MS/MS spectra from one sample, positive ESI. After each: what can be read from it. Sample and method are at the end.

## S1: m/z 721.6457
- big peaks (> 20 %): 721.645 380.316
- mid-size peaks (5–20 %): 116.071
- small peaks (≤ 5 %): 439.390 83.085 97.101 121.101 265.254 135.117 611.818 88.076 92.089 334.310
Candidate ion formulas, none certain: C44H85N2O5+ (score 0.67, explains 84%). If C44H85N2O5+: peaks explained: 439.390 C26H51N2O3+, 380.316 C23H42NO3+, 334.310 C22H40NO+, 135.117 C10H15+, 121.101 C9H13+, 116.071 C5H10NO2+, 97.101 C7H13+, 88.076 C4H10NO+, 83.085 C6H11+. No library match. It comes off at 520 s.

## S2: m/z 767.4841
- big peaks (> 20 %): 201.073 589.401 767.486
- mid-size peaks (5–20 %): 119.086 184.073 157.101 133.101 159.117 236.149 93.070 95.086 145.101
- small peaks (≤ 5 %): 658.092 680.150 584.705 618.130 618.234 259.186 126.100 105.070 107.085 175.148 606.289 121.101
Ion C47H68NaO7+, likely [M+Na]+ of C47H68O7; structure open. Likely class: Prenol lipids. It comes off at 507 s.
Peak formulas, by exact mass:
93.070 C7H9+
95.086 C7H11+
119.086 C9H11+
133.101 C10H13+
145.101 C11H13+
157.101 C12H13+
159.117 C12H15+
184.073 C9H12O4+•
201.073 C7H14NaO5+
589.401 C40H54NaO2+ (loss of C7H14O5)
767.486 C47H68NaO7+ precursor

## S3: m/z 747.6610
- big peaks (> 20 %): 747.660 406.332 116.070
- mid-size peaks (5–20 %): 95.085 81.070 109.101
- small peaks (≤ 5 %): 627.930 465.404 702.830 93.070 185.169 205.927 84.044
Low-mass fragments fit 116.070 C5H10NO2+, 109.101 C8H13+, 95.085 C7H11+, 93.070 C7H9+, 81.070 C6H9+. Candidate ion formulas, none certain: C46H87N2O5+ (score 0.47, explains 77%). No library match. It comes off at 506 s.

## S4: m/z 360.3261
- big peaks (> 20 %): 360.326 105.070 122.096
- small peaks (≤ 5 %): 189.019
Ion C24H42NO+, likely [M+H]+ of C24H41NO; structure open. It comes off at 510 s.
Peak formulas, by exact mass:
105.070 C8H9+
122.096 C8H12N+
360.326 C24H42NO+ precursor

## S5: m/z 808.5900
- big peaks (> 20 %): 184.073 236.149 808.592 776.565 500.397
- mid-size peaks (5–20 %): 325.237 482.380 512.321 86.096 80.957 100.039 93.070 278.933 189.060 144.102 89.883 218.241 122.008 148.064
Neutral losses: CH4O to 776.565. Low-mass fragments fit 144.102 C7H14NO2+, 100.039 C4H6NO2+, 93.070 C7H9+, 86.096 C5H12N+. Formula: undetermined. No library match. It comes off at 524 s.

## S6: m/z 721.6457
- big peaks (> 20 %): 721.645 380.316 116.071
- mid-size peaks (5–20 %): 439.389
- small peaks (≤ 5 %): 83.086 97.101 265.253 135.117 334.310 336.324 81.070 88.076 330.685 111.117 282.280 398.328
Candidate ion formulas, none certain: C44H85N2O5+ (score 0.71, explains 89%). If C44H85N2O5+: assigned ions: 439.389 C26H51N2O3+, 380.316 C23H42NO3+, 334.310 C22H40NO+, 265.253 C18H33O+, 135.117 C10H15+, 116.071 C5H10NO2+, 97.101 C7H13+, 83.086 C6H11+. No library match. It comes off at 509 s.

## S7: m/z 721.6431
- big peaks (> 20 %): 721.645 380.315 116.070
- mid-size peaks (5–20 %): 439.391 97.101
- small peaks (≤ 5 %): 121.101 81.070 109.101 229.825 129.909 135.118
Low-mass fragments fit 121.101 C9H13+, 116.070 C5H10NO2+, 109.101 C8H13+, 97.101 C7H13+, 81.070 C6H9+. Candidate ion formulas, none certain: C44H85N2O5+ (score 0.17, explains 72%). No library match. It comes off at 520 s.

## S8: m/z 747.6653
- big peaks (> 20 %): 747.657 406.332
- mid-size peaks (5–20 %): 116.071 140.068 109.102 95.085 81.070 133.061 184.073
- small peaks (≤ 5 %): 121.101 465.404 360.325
Low-mass fragments fit 121.101 C9H13+, 116.071 C5H10NO2+, 109.102 C8H13+, 95.085 C7H11+, 81.070 C6H9+. Formula: undetermined. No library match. It comes off at 516 s.

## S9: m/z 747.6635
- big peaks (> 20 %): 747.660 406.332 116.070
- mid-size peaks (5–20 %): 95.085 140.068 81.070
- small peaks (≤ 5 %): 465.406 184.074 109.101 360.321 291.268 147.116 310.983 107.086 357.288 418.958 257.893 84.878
Low-mass fragments fit 147.116 C11H15+, 116.070 C5H10NO2+, 109.101 C8H13+, 107.086 C8H11+, 95.085 C7H11+, 81.070 C6H9+. Formula: undetermined. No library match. It comes off at 522 s.

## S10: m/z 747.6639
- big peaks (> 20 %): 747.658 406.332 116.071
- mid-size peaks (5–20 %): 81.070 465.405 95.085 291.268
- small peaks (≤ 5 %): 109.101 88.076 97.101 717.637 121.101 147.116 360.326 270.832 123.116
Low-mass fragments fit 121.101 C9H13+, 116.071 C5H10NO2+, 109.101 C8H13+, 97.101 C7H13+, 95.085 C7H11+, 88.076 C4H10NO+, 81.070 C6H9+. Candidate ion formulas, none certain: C46H87N2O5+ (score 0.10, explains 96%). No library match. It comes off at 511 s.

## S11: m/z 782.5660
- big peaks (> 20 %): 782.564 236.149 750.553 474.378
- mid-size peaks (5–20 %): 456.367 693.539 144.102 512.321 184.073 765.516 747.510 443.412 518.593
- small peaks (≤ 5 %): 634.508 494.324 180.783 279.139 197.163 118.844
Best ion formula, uncertain: C42H82NNaO8P+. Another ion of the same compound would help confirm this. It comes off at 518 s.

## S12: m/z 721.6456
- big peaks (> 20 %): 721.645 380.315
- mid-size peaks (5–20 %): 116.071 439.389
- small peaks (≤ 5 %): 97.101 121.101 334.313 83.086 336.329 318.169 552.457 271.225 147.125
Candidate ion formulas, none certain: C44H85N2O5+ (score 0.66, explains 78%). If C44H85N2O5+: assigned ions: 439.389 C26H51N2O3+, 380.315 C23H42NO3+, 121.101 C9H13+, 116.071 C5H10NO2+, 97.101 C7H13+, 83.086 C6H11+. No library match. It comes off at 504 s.

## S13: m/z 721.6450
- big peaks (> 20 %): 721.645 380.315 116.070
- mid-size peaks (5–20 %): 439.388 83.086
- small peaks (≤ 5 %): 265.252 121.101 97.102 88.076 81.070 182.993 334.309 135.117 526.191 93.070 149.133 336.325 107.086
Candidate ion formulas, none certain: C44H85N2O5+ (score 0.82, explains 88%). If C44H85N2O5+: peaks explained: 439.388 C26H51N2O3+, 380.315 C23H42NO3+, 265.252 C18H33O+, 121.101 C9H13+, 116.070 C5H10NO2+, 97.102 C7H13+, 88.076 C4H10NO+, 83.086 C6H11+, 81.070 C6H9+. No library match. It comes off at 514 s.

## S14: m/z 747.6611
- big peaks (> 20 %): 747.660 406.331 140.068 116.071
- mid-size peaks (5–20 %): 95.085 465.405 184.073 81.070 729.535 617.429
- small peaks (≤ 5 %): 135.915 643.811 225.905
Low-mass fragments fit 116.071 C5H10NO2+, 95.085 C7H11+, 81.070 C6H9+. Formula: undetermined. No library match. It comes off at 517 s.

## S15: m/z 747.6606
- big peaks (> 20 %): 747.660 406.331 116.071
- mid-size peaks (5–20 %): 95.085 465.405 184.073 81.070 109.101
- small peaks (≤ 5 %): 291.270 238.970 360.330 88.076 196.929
Candidate ion formulas, none certain: C46H87N2O5+ (score 0.55, explains 80%). If C46H87N2O5+: peaks explained: 465.405 C28H53N2O3+, 406.331 C25H44NO3+, 116.071 C5H10NO2+, 109.101 C8H13+, 95.085 C7H11+, 88.076 C4H10NO+, 81.070 C6H9+. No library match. It comes off at 523 s.

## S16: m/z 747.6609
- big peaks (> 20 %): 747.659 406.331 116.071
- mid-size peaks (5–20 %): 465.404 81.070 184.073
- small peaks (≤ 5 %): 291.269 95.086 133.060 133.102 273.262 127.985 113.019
Low-mass fragments fit 133.102 C10H13+, 116.071 C5H10NO2+, 95.086 C7H11+, 81.070 C6H9+. Candidate ion formulas, none certain: C46H87N2O5+ (score 0.36, explains 90%). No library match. It comes off at 511 s.

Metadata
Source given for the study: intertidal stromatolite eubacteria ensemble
Instrument: Q Exactive
Preparation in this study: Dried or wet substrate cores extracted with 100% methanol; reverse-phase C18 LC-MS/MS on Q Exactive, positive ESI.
Material: stromatolite substrate core
Core depth: top
Setting: Lower of pool
Extract: methanol (100%)
Method: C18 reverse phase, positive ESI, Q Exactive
Time: day 2
Study: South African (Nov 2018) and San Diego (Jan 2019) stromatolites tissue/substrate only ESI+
